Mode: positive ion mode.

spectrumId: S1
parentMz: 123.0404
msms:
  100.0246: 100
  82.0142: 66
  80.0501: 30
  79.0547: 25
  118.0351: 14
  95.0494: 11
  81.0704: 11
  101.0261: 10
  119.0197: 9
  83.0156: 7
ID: Likely magnesium adduct ion: MgC4H7N2O+. Retention 24 s. CE 40.

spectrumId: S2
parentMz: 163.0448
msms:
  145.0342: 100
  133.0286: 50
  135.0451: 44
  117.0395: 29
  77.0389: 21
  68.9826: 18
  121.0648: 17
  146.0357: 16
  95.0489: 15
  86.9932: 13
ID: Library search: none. Formula: undetermined. Precursor loses H2O to 145.0342. The spectrum may be mixed. Retention 24 s. CE 40.

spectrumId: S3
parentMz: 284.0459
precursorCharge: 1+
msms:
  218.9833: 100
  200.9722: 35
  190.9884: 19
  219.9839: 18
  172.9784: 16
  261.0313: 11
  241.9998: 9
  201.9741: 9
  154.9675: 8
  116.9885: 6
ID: Likely inorganic or metal-containing ion. Retention 24 s. CE 40.

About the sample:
Sample origin: Homo sapiens
Instrument: Thermo Q Exactive HF-X Orbitrap
This injection: method: positive ion mode; material: gastric cancer cells; genotype: non-targeting control shRNA; strain: SNU-668 Erastin-resistant; chromatography: Reversed phase; ACQUITY UPLC HSS T3 (100 x 2.1 mm, 1.8 µm); sample source: NC3
Title: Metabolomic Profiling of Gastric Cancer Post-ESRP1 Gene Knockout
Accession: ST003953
